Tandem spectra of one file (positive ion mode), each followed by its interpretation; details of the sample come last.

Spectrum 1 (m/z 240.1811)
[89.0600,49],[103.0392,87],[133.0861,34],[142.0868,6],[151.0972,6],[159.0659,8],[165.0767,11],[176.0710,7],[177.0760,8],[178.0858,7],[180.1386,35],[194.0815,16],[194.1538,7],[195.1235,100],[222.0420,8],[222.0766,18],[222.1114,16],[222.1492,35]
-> C10H26NO5+; most likely C10H22O5 as [M+NH4]+. No structure assigned. Eluted at 117 s.
Peaks:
  89.0600 C4H9O2+
  103.0392 C4H7O3+
  151.0972 C6H15O4+ (C4H11NO lost)
  195.1235 C8H19O5+ (C2H7N lost)

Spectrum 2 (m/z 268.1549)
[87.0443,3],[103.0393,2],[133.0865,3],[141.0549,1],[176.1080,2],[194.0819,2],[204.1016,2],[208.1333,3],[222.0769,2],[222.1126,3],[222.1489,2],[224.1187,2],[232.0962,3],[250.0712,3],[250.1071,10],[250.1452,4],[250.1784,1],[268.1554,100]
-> The ion is C14H22NO4+. Eluted at 125 s.
Peaks:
  87.0443 C4H7O2+
  103.0393 C4H7O3+
  141.0549 C7H9O3+
  176.1080 C11H14NO+ (C3H8O3 lost)
  194.0819 C10H12NO3+ (C4H10O lost)
  204.1016 C12H14NO2+ (C2H8O2 lost)
  208.1333 C12H18NO2+ (C2H4O2 lost)
  222.1126 C12H16NO3+ (C2H6O lost)
  222.1489 C13H20NO2+ (CH2O2 lost)
  250.1452 C14H20NO3+ (H2O lost)
  268.1554 C14H22NO4+ (precursor)

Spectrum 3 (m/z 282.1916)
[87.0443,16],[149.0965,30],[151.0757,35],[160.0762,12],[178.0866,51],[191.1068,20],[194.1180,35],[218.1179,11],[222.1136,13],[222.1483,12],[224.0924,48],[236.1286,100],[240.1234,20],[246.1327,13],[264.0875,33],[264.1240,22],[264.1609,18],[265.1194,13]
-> Tentative composition C12H28NO6+. Eluted at 126 s.

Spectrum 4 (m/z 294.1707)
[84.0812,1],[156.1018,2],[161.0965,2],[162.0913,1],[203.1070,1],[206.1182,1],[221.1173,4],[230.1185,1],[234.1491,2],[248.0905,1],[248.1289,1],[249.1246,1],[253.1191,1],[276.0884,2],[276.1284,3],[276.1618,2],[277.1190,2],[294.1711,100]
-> Tentative composition C16H24NO4+. Eluted at 126 s.
Peaks:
  84.0812 C5H10N+
  156.1018 C8H14NO2+
  161.0965 C11H13O+
  162.0913 C10H12NO+
  203.1070 C13H15O2+ (C3H9NO2 lost)
  206.1182 C12H16NO2+ (C4H8O2 lost)
  221.1173 C13H17O3+ (C3H7NO lost)
  230.1185 C14H16NO2+ (C2H8O2 lost)
  234.1491 C14H20NO2+ (C2H4O2 lost)
  248.1289 C14H18NO3+ (C2H6O lost)
  294.1711 C16H24NO4+ (precursor)

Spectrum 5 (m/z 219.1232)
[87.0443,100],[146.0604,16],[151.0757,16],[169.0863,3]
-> Tentative composition C10H19O5+. Eluted at 127 s.
Peaks:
  87.0443 C4H7O2+
  151.0757 C9H11O2+ (CH8O3 lost)

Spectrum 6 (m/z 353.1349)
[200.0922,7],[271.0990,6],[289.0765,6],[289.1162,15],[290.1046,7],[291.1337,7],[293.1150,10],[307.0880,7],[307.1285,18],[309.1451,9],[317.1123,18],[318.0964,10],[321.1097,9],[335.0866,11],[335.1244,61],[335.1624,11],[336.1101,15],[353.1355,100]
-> Tentative composition C16H21N2O7+. Eluted at 127 s.
Peaks:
  200.0922 C9H14NO4+
  289.1162 C12H19NO7+•
  291.1337 C15H19N2O4+ (CH2O3 lost)
  307.1285 C15H19N2O5+ (CH2O2 lost)
  309.1451 C15H21N2O5+ (CO2 lost)
  321.1097 C15H17N2O6+ (CH4O lost)
  335.1244 C16H19N2O6+ (H2O lost)
  353.1355 C16H21N2O7+ (precursor)

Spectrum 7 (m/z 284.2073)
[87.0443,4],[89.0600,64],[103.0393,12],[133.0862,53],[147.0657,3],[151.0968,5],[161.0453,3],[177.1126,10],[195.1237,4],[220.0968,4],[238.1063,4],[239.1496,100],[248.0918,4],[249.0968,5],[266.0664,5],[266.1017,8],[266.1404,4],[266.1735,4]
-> Tentatively 3,6,9,12,15-Pentaoxaheptadecan-1-ol, CCOCCOCCOCCOCCOCCO (C12H26O6, [M+NH4]+). Eluted at 128 s.
Peaks:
  87.0443 C4H7O2+
  89.0600 C4H9O2+
  103.0393 C4H7O3+
  133.0862 C6H13O3+
  151.0968 C6H15O4+
  195.1237 C8H19O5+ (C4H11NO lost)
  239.1496 C10H23O6+ (C2H7N lost)
Ranked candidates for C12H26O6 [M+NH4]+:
  0.52 3,6,9,12,15-Pentaoxaheptadecan-1-ol, CCOCCOCCOCCOCCOCCO
  0.48 not listed

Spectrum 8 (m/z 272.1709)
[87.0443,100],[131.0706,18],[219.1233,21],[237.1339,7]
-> C10H26NO7+; most likely C10H22O7 as [M+NH4]+. No structure assigned. Eluted at 129 s.
Peaks:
  87.0443 C4H7O2+
  131.0706 C6H11O3+
  219.1233 C10H19O5+ (2 H2O + NH3 lost)
  237.1339 C10H21O6+ (H2O + NH3 lost)

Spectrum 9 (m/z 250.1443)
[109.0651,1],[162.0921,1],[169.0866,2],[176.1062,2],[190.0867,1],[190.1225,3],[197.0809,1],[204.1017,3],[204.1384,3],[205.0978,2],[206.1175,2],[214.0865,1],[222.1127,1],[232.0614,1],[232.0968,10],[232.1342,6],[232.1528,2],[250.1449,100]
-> The ion is C14H20NO3+. Eluted at 131 s.
Peaks:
  109.0651 C7H9O+
  162.0921 C10H12NO+ (C4H8O2 lost)
  169.0866 C9H13O3+ (C5H7N lost)
  190.0867 C11H12NO2+ (C3H8O lost)
  190.1225 C12H16NO+ (C2H4O2 lost)
  204.1017 C12H14NO2+ (C2H6O lost)
  204.1384 C13H18NO+ (CH2O2 lost)
  206.1175 C12H16NO2+ (C2H4O lost)
  222.1127 C12H16NO3+ (C2H4 lost)
  232.1342 C14H18NO2+ (H2O lost)
  250.1449 C14H20NO3+ (precursor)

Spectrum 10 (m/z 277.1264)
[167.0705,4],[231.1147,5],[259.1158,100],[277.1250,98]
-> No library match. Tentative formulas, best first: C16H21O2S+ 0.64. Top candidate: [M+H]+ of C16H20O2S. Precursor loses H2O to 259.1158. Eluted at 131 s.

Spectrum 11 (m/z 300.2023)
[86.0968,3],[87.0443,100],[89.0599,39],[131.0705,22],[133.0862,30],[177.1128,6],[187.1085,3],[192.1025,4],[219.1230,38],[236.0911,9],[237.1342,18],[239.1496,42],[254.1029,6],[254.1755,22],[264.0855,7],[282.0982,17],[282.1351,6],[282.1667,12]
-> Tentatively Hexaethylene glycol, OCCOCCOCCOCCOCCOCCO (C12H26O7, [M+NH4]+). This scan alone may not settle the call. Eluted at 136 s.
Peaks:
  87.0443 C4H7O2+
  89.0599 C4H9O2+
  131.0705 C6H11O3+
  133.0862 C6H13O3+
  219.1230 C10H19O5+ (C2H11NO2 lost)
  237.1342 C10H21O6+ (C2H9NO lost)
  239.1496 C10H23O6+ (C2H7NO lost)
Ranked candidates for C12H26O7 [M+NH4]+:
  0.64 Hexaethylene glycol, OCCOCCOCCOCCOCCOCCO
  0.36 not listed

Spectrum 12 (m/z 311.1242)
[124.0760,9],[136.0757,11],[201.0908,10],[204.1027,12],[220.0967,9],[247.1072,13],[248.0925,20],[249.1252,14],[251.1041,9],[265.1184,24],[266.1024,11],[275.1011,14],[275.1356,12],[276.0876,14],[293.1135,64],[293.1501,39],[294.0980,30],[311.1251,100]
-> C14H19N2O6+; most likely C14H18N2O6 as [M+H]+. No structure assigned. Eluted at 138 s.
Peaks:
  124.0760 C7H10NO+
  136.0757 C8H10NO+
  201.0908 C13H13O2+
  204.1027 C12H14NO2+
  220.0967 C12H14NO3+ (C2H5NO3 lost)
  247.1072 C13H15N2O3+ (CH2O2 + H2O lost)
  248.0925 C13H14NO4+ (CH5NO2 lost)
  251.1041 C12H15N2O4+ (C2H4O2 lost)
  265.1184 C13H17N2O4+ (CH2O2 lost)
  266.1024 C13H16NO5+ (CH3NO lost)
  276.0876 C14H14NO5+ (H2O + NH3 lost)
  293.1135 C14H17N2O5+ (H2O lost)
  294.0980 C14H16NO6+ (NH3 lost)
  311.1251 C14H19N2O6+ (precursor)

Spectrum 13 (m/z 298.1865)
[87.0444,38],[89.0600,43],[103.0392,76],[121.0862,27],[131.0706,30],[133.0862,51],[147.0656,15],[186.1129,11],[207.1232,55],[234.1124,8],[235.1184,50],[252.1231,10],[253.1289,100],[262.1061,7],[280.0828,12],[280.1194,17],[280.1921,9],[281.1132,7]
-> C12H28NO7+; most likely C12H24O7 as [M+NH4]+. No structure assigned. Eluted at 140 s.
Peaks:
  87.0444 C4H7O2+
  89.0600 C4H9O2+
  103.0392 C4H7O3+
  131.0706 C6H11O3+
  133.0862 C6H13O3+
  147.0656 C6H11O4+
  186.1129 C9H16NO3+
  207.1232 C9H19O5+ (C3H9NO2 lost)
  235.1184 C10H19O6+ (C2H9NO lost)
  253.1289 C10H21O7+ (C2H7N lost)
Ranked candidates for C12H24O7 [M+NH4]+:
  0.26 CCOC(=O)COCCOCCOCCOCCO
  0.74 not listed

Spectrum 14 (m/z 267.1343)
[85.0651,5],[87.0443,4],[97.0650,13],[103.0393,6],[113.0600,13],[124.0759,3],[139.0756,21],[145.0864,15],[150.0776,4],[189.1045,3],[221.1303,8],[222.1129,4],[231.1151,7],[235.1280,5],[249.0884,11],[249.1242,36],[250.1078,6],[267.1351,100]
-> Tentative composition C13H19N2O4+. This scan alone may not settle the call. Eluted at 141 s.
Peaks:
  85.0651 C5H9O+
  87.0443 C4H7O2+
  97.0650 C6H9O+
  103.0393 C4H7O3+
  113.0600 C6H9O2+
  124.0759 C7H10NO+
  139.0756 C8H11O2+
  145.0864 C7H13O3+
  222.1129 C12H16NO3+ (CH3NO lost)
  249.1242 C13H17N2O3+ (H2O lost)
  250.1078 C13H16NO4+ (NH3 lost)
  267.1351 C13H19N2O4+ (precursor)

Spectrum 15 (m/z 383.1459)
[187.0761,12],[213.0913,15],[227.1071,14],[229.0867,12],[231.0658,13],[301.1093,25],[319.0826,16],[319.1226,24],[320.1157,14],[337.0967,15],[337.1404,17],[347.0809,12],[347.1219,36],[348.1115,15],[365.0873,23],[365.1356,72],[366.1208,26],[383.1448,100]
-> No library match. No formula scored well. Precursor loses H2O to 365.1356, CH2O2 to 337.1404. Eluted at 142 s.

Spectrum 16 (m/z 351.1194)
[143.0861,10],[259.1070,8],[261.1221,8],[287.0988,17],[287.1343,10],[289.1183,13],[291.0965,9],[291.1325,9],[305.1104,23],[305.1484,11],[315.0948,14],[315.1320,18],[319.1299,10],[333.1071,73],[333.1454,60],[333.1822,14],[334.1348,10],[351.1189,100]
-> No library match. No formula scored well. Fragments with one fitting formula: 143.0861 C11H11+. Eluted at 144 s.

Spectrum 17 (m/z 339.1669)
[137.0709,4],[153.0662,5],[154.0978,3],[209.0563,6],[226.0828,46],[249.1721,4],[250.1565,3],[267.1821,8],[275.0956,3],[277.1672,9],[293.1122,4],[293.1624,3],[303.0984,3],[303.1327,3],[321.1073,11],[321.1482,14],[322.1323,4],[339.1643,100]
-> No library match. Tentative formulas, best first: C15H23N4O5+ 0.55. Top candidate: [M+H]+ of C15H22N4O5. If C15H23N4O5+: main product ions: 277.1672 C14H21N4O2+, 267.1821 C13H23N4O2+, 249.1721 C13H21N4O+, 226.0828 C9H12N3O4+, 209.0563 C9H9N2O4+, 154.0978 C7H12N3O+, 153.0662 C7H9N2O2+, 137.0709 C7H9N2O+. Eluted at 147 s.

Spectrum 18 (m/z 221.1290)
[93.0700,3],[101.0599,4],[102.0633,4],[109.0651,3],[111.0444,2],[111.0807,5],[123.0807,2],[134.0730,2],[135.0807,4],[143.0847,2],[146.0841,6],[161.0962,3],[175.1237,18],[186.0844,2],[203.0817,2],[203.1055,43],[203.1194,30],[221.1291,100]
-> C12H17N2O2+; most likely C12H16N2O2 as [M+H]+. No structure assigned. Eluted at 150 s.

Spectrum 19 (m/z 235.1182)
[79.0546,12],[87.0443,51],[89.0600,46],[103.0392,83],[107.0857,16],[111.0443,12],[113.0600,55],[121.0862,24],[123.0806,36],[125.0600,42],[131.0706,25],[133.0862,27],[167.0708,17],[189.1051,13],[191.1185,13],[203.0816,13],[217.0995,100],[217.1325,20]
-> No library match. No formula scored well. Precursor loses C6H10O4 to 89.0600. Fragments with one fitting formula: 133.0862 C6H13O3+, 131.0706 C6H11O3+, 113.0600 C6H9O2+, 103.0392 C4H7O3+, 89.0600 C4H9O2+, 87.0443 C4H7O2+. Possible markers: 133.0862 (polyethylene glycol unit), 89.0600 (polyethylene glycol unit). Eluted at 150 s.

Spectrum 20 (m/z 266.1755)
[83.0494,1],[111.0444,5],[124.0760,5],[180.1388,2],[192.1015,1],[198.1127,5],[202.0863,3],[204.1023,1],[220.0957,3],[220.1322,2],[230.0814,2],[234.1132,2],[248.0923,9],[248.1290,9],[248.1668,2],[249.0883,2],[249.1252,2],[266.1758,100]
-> Tentative composition C15H24NO3+. Eluted at 152 s.

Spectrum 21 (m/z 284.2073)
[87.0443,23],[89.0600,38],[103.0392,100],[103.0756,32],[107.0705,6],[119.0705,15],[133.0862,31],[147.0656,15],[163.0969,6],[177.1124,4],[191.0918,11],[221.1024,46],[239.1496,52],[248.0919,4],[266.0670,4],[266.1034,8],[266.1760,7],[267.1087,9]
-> C12H30NO6+; most likely C12H26O6 as [M+NH4]+. No structure assigned. Eluted at 152 s.
Peaks:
  87.0443 C4H7O2+
  89.0600 C4H9O2+
  103.0392 C4H7O3+
  103.0756 C5H11O2+
  107.0705 C4H11O3+
  119.0705 C5H11O3+
  133.0862 C6H13O3+
  147.0656 C6H11O4+
  239.1496 C10H23O6+ (C2H7N lost)

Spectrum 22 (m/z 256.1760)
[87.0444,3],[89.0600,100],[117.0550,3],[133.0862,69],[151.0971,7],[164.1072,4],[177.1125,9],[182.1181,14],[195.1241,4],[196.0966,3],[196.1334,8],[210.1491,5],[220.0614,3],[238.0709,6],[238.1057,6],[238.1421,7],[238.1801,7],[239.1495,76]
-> Likely pentaethylene glycol, OCCOCCOCCOCCOCCO (C10H22O6, [M+NH4]+). Eluted at 153 s.
Peaks:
  89.0600 C4H9O2+ from *CCOCCO
  133.0862 C6H13O3+ from *CCOCCOCCO
  151.0971 C6H15O4+ from *OCCOCCOCCO
  177.1125 C8H17O4+ from *CCOCCOCCOCCO
  239.1495 C10H23O6+ (NH3 lost)
Ranked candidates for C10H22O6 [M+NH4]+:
  0.89 pentaethylene glycol, OCCOCCOCCOCCOCCO
  0.11 not listed

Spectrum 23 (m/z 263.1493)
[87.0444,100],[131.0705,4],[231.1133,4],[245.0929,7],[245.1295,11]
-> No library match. Tentative formulas, best first: C12H23O6+ 0.51. Top candidate: [M+H]+ of C12H22O6. Fragments with one fitting formula: 87.0444 C4H7O2+. Eluted at 154 s.

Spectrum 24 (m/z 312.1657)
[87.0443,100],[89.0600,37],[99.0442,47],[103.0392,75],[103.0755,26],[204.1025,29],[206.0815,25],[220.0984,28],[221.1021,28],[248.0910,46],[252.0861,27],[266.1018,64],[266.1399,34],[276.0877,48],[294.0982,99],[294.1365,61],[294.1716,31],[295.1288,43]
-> The ion is C12H26NO8+. This scan alone may not settle the call. Eluted at 155 s.

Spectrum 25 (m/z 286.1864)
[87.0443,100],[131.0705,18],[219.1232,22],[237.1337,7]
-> C11H28NO7+; most likely C11H24O7 as [M+NH4]+. No structure assigned. Eluted at 160 s.
Peaks:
  87.0443 C4H7O2+
  131.0705 C6H11O3+
  219.1232 C10H19O5+ (CH9NO2 lost)
  237.1337 C10H21O6+ (CH7NO lost)
Ranked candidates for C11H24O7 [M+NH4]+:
  0.15 COC(O)COCCOCCOCCOCCO
  0.85 not listed

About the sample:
Source given for the study: environmental samples
Acquired on: Q Exactive
Run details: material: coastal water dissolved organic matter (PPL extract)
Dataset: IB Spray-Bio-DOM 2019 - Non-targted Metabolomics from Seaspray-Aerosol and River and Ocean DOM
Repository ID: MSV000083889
